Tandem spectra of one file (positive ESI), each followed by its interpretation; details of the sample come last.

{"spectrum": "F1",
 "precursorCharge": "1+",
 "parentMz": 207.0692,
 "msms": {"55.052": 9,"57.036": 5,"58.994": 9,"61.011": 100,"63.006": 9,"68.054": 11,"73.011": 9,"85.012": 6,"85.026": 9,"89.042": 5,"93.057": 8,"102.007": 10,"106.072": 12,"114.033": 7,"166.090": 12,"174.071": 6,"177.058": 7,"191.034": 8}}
Mass differences fit C6H10O4 to 61.011. Candidate ion formulas, none certain: C9H11N4S+, score 0.20. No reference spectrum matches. Eluted at 0.7 min.

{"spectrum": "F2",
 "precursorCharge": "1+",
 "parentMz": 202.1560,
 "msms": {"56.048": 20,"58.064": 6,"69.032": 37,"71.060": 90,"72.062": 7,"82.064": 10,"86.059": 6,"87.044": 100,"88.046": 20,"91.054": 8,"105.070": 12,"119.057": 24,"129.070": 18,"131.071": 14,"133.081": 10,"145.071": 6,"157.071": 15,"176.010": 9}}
Small ions: 87.044 C4H7O2+, 71.060 C3H7N2+, 58.064 C3H8N+, 56.048 C3H6N+. No formula scored well. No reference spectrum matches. Eluted at 0.8 min.

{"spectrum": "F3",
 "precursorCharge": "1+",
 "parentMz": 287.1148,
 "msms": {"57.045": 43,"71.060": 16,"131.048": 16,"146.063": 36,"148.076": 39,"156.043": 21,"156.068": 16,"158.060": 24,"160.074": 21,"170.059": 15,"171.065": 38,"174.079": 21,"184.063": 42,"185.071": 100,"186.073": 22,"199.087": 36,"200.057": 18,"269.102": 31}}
Candidate ion formulas, none certain: C12H20N2O4P+, score 0.56; C14H15N4O3+, score 0.15. The first would be C12H19N2O4P as [M+H]+. Under C12H20N2O4P+: fragments: 160.074 C10H10NO+, 158.060 C10H8NO+, 156.043 C10H6NO+, 148.076 C9H10NO+, 131.048 C9H7O+, 71.060 C3H7N2+, 57.045 C2H5N2+. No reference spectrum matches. Eluted at 0.8 min.

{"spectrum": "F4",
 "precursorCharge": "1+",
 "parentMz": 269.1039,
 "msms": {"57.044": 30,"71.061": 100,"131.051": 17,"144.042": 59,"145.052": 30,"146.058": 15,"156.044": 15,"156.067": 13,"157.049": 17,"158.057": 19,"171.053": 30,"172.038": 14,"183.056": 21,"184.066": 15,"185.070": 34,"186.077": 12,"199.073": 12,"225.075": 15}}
Small ions: 71.061 C3H7N2+, 57.044 C2H5N2+. No formula scored well. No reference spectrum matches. Eluted at 0.8 min.

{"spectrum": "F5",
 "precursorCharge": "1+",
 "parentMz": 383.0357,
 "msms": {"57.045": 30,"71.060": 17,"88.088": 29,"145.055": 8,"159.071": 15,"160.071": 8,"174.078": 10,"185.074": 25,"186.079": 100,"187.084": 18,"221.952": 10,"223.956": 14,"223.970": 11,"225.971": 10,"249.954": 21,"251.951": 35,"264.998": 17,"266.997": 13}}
Small ions: 88.088 C3H10N3+, 71.060 C3H7N2+, 57.045 C2H5N2+. No formula scored well. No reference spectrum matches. Eluted at 0.8 min.

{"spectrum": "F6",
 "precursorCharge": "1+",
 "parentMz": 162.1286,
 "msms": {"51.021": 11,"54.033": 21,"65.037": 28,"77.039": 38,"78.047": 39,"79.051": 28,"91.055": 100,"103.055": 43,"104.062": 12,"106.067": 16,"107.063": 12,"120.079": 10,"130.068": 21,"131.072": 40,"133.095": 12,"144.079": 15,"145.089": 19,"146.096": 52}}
Ion formula probably C11H16N+. A better scan would help confirm this. Eluted at 0.8 min.
Assigned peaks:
- 146.096 C10H12N+
- 103.055 C8H7+
- 91.055 C7H7+
- 77.039 C6H5+
- 65.037 C5H5+
- 54.033 C3H4N+

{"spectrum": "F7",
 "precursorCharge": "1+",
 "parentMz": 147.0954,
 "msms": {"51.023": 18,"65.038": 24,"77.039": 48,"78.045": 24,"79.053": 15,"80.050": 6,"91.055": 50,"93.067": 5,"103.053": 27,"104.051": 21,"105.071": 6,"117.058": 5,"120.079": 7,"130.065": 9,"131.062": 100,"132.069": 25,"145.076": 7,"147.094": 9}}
No formula scored well. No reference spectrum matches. Eluted at 0.8 min.

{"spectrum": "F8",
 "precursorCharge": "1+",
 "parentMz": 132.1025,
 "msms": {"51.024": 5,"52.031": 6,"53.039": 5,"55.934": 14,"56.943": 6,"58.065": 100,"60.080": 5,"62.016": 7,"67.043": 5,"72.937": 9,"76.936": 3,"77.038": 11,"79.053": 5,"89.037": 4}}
Likely formula C6H13NO2 ([M+H]+, ion C6H14NO2+). Eluted at 0.9 min.
Assigned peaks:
- 79.053 C6H7+
- 60.080 C3H10N+
- 58.065 C3H8N+
- 53.039 C4H5+
- 51.024 C4H3+

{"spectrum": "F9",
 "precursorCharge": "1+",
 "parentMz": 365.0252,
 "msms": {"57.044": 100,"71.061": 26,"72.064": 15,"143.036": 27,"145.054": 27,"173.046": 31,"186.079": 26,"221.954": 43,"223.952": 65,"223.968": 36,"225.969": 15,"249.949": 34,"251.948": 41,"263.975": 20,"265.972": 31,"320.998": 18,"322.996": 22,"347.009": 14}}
Small ions: 71.061 C3H7N2+, 57.044 C2H5N2+. No formula scored well. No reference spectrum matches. Eluted at 0.9 min.

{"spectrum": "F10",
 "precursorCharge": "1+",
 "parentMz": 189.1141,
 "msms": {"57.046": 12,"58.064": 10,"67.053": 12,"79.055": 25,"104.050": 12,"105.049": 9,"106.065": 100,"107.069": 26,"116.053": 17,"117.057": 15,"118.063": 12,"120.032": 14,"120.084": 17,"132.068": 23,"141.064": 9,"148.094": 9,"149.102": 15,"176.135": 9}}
Small ions: 104.050 C7H6N+, 58.064 C3H8N+, 57.046 C2H5N2+. Candidate ion formulas, none certain: C10H13N4+, score 0.12. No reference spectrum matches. Eluted at 1.0 min.

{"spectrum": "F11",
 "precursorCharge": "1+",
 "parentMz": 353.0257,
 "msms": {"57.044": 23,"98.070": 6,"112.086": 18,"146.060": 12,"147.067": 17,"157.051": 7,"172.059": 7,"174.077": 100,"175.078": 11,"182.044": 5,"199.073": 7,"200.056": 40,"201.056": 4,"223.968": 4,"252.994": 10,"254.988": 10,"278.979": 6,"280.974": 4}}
Small ions: 57.044 C2H5N2+. Candidate ion formulas, none certain: C10H11N4NaO7P+, score 0.13. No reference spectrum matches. Eluted at 1.0 min.

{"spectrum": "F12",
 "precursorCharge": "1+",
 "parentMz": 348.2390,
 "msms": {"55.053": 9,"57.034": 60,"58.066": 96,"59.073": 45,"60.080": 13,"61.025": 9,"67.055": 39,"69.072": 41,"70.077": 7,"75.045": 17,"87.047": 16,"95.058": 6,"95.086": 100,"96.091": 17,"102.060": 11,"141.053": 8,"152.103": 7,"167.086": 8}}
Small ions: 95.086 C7H11+, 75.045 C3H7O2+, 67.055 C5H7+, 60.080 C3H10N+, 58.066 C3H8N+, 57.034 C3H5O+, 55.053 C4H7+. Candidate ion formulas, none certain: C17H34NO6+, score 0.16. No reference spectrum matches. Eluted at 1.0 min.

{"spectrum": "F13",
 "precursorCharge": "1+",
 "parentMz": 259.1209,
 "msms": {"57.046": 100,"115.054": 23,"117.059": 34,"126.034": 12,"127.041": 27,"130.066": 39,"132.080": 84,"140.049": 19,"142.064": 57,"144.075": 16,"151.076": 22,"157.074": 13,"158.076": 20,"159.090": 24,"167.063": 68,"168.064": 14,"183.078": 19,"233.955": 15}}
Small ions: 130.066 C9H8N+, 115.054 C9H7+, 57.046 C2H5N2+. Commonly read as 130.066 (indole methylene), though other structures fit. Candidate ion formulas, none certain: C10H19N4O2S+, score 0.20. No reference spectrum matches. Eluted at 1.1 min.

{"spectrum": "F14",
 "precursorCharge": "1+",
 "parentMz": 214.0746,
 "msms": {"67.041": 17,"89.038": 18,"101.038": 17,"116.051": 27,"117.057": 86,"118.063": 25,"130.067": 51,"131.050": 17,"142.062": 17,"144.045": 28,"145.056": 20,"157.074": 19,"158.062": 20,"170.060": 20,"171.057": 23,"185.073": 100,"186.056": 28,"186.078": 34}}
No formula scored well. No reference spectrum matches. Eluted at 1.1 min.

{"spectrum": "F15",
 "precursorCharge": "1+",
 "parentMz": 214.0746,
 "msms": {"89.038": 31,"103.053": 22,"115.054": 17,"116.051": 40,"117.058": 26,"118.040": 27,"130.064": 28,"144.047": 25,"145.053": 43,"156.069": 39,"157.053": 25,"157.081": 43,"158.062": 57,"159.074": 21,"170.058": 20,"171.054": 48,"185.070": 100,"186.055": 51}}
No formula scored well. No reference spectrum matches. Eluted at 1.1 min.

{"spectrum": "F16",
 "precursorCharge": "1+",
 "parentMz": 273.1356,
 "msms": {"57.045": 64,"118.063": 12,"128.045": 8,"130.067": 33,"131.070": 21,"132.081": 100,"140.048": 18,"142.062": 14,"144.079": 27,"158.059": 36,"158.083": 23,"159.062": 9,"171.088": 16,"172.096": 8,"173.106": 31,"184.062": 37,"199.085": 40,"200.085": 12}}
Small ions: 132.081 C9H10N+, 57.045 C2H5N2+. No formula scored well. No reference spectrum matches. Eluted at 1.2 min.

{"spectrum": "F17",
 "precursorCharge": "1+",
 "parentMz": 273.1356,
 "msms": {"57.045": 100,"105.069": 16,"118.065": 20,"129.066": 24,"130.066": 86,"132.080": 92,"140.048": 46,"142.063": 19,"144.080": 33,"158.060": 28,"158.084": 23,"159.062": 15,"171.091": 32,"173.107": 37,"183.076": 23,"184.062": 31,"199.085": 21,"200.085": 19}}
Small ions: 130.066 C9H8N+, 118.065 C8H8N+, 57.045 C2H5N2+. Commonly read as 130.066 (indole methylene), though other structures fit. Candidate ion formulas, none certain: C14H17N4O2+, score 0.12. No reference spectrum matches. Eluted at 1.2 min.

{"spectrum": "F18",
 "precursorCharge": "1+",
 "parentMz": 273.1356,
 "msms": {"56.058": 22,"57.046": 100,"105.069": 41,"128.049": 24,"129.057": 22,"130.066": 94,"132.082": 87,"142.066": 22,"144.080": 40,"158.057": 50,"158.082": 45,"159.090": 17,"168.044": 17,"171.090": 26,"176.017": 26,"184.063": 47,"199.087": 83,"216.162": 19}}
Small ions: 132.082 C9H10N+, 130.066 C9H8N+, 57.046 C2H5N2+. Commonly read as 130.066 (indole methylene), though other structures fit. Candidate ion formulas, none certain: C14H17N4O2+, score 0.11. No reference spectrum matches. Eluted at 1.2 min.

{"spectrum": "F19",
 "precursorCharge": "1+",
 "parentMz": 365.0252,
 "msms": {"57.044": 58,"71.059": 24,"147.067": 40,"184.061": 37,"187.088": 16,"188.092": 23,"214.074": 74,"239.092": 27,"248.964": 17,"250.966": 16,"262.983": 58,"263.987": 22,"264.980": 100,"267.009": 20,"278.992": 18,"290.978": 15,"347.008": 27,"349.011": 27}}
Small ions: 71.059 C3H7N2+, 57.044 C2H5N2+. No formula scored well. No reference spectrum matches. Eluted at 1.2 min.

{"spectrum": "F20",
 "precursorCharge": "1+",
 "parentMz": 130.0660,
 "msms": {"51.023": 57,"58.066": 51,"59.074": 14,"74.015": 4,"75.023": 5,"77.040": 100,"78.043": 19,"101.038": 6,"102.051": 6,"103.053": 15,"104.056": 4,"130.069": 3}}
Ion formula probably C9H8N+. A better scan would help confirm this. Eluted at 1.3 min.
Assigned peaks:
- 103.053 C8H7+
- 101.038 C8H5+
- 77.040 C6H5+
- 51.023 C4H3+

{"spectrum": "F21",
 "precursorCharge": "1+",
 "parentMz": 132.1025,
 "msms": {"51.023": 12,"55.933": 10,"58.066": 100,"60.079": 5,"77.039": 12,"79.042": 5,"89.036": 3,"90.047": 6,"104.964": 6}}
Ion formula C6H14NO2+; adduct and structure open. A better scan would help confirm this. Eluted at 1.3 min.
Assigned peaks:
- 60.079 C3H10N+
- 58.066 C3H8N+
- 51.023 C4H3+

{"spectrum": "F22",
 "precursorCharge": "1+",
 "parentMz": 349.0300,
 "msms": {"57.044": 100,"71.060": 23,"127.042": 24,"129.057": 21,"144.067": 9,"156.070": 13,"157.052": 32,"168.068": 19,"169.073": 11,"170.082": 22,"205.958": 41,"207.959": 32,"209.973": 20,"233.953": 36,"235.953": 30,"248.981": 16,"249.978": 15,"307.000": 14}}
Ion formula probably C14H14BrN4O2+. This ion alone may not settle the call. Eluted at 1.3 min.
Assigned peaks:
- 233.953 C10H5BrNO+
- 205.958 C9H5BrN+
- 169.073 C6H9N4O2+
- 71.060 C3H7N2+
- 57.044 C2H5N2+

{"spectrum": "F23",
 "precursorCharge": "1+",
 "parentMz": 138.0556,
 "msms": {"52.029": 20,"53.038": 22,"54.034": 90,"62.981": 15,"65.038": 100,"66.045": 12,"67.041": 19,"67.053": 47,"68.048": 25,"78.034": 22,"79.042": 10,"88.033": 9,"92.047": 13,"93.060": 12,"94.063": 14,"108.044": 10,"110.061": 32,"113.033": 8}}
Ion formula probably C7H8NO2+. Eluted at 1.4 min.
Assigned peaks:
- 110.061 C6H8NO+
- 108.044 C6H6NO+
- 94.063 C6H8N+
- 78.034 C5H4N+
- 68.048 C4H6N+
- 67.053 C5H7+
- 65.038 C5H5+
- 54.034 C3H4N+
- 53.038 C4H5+

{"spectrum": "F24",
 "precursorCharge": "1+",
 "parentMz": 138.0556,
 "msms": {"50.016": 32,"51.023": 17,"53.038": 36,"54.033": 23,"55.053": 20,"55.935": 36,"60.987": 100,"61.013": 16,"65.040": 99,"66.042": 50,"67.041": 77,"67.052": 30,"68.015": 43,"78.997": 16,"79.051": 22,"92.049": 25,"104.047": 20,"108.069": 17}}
Ion formula probably C7H8NO2+. Eluted at 1.4 min.
Assigned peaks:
- 92.049 C6H6N+
- 65.040 C5H5+
- 55.053 C4H7+
- 54.033 C3H4N+
- 53.038 C4H5+
- 51.023 C4H3+

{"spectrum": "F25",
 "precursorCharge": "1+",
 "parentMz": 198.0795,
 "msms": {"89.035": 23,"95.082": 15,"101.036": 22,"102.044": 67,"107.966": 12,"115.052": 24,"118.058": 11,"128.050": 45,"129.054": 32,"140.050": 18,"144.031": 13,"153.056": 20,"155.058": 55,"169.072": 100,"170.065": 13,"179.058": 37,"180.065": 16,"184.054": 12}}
Small ions: 128.050 C9H6N+. No formula scored well. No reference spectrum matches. Eluted at 1.5 min.

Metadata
Source given for the study: Marine sponges, algae and tunicates
Study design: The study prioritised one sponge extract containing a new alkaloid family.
Method: UPLC-QTOF MS/MS, Agilent 6545
Material: marine sponge n-BuOH extract
Extract: n-BuOH partition of EtOH extract
Study: Marine Specimens Lab
Accession: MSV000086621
